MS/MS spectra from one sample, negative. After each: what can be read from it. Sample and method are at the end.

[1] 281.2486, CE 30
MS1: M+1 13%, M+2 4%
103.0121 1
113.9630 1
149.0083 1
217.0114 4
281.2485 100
Tentative composition C18H33O2-. Possibly formed in the source. It comes off at 8.6 min.

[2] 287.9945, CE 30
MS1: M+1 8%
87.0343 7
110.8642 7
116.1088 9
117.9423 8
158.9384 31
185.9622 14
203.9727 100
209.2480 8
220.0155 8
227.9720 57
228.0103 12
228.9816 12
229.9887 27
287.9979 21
Likely inorganic or metal-containing ion. It comes off at 8.6 min.

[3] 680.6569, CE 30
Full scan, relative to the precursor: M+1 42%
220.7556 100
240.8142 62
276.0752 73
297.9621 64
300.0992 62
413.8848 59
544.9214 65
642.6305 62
Likely inorganic or metal-containing ion. It comes off at 8.7 min.

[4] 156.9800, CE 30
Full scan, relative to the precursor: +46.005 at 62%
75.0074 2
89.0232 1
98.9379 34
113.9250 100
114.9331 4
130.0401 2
Likely inorganic or metal-containing ion. It comes off at 8.7 min.

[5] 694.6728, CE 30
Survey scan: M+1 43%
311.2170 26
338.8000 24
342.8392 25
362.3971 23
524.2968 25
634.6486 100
Tentative composition C44H88NO4-. Some main peaks are unassigned, so the spectrum may be mixed. It comes off at 8.7 min.

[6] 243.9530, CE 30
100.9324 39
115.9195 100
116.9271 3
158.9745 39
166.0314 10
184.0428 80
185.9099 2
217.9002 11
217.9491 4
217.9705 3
Likely inorganic or metal-containing ion. The spectrum may be mixed. It comes off at 8.7 min.

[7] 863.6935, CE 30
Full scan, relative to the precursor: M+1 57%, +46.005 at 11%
95.9647 4
165.0200 1
166.0260 7
167.0338 11
180.0416 7
181.0501 9 C9H9O4-
202.0635 1
205.0501 10 C11H9O4-
219.0671 1
220.0490 2
220.0737 64 C12H12O4-•
220.1256 1
221.0815 1
235.0975 42 C13H15O4-
288.1368 5
302.6935 1
303.1605 4 C18H23O4-
424.2607 1
492.3255 1
530.5662 1
780.2966 1
815.6401 1
833.6471 50 C57H85O4- (C2H6 lost)
848.6700 30 C58H88O4-•
863.6926 100 C59H91O4- (precursor)
[M-H]- of C59H92O4; best candidate, uncertain: Ubiquinol, COc1c(O)c(C)c(CC=C(C)CCC=C(C)CCC=C(C)CCC=C(C)CCC=C(C)CCC=C(C)CCC=C(C)CCC=C(C)CCC=C(C)CCC=C(C)C)c(O)c1OC. Likely class: Prenol lipids. It comes off at 8.8 min.
Ranked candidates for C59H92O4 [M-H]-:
  Ubiquinol, COc1c(O)c(C)c(CC=C(C)CCC=C(C)CCC=C(C)CCC=C(C)CCC=C(C)CCC=C(C)CCC=C(C)CCC=C(C)CCC=C(C)CCC=C(C)C)c(O)c1OC 0.59
  COc1c(O)c(C)c2c(c1OC)OC(C)(CCC=C(C)CCC=C(C)CCC=C(C)CCC=C(C)CCC=C(C)CCC=C(C)CCC=C(C)CCC=C(C)CCC=C(C)C)CC2 0.12
  something else 0.29

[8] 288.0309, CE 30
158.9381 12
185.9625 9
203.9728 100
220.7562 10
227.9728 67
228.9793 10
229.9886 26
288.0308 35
Likely inorganic or metal-containing ion. The spectrum may be mixed. It comes off at 8.9 min.

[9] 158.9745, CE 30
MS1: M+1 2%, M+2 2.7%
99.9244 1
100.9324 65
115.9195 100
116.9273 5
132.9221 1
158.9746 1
Likely inorganic or metal-containing ion. It comes off at 9.0 min.

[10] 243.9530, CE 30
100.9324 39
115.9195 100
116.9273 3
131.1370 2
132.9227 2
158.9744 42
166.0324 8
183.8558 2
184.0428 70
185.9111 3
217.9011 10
Likely inorganic or metal-containing ion. The spectrum may be mixed. It comes off at 9.1 min.

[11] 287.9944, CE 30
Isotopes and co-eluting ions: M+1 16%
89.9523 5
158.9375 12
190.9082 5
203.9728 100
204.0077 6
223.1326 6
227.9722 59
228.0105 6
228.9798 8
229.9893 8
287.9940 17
Likely inorganic or metal-containing ion. It comes off at 9.2 min.

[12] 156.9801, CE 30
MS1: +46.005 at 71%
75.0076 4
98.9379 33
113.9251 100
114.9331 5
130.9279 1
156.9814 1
Likely inorganic or metal-containing ion. It comes off at 9.3 min.

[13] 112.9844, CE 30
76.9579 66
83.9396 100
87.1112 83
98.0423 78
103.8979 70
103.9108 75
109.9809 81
Likely inorganic or metal-containing ion. It comes off at 9.6 min.

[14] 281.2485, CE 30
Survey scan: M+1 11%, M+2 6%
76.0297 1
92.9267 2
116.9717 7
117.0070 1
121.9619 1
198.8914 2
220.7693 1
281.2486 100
Likely inorganic or metal-containing ion. It comes off at 9.7 min.

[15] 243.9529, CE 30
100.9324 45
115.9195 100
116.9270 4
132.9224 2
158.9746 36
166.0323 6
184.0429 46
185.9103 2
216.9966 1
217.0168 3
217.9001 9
Likely inorganic or metal-containing ion. The spectrum may be mixed. It comes off at 10.0 min.

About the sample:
Organism: Homo sapiens
Acquired on: Thermo Q Exactive HF hybrid Orbitrap
Study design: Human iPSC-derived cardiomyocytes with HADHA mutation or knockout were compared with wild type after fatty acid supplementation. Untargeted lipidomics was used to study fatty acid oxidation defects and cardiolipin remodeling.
Genotype: HADHA mutant
Method: reversed phase C18, negative mode
Treatment: fatty acid supplementation
Material: iPSC-derived cardiomyocytes
Time: 12 days
Mass range: lowmz
Study: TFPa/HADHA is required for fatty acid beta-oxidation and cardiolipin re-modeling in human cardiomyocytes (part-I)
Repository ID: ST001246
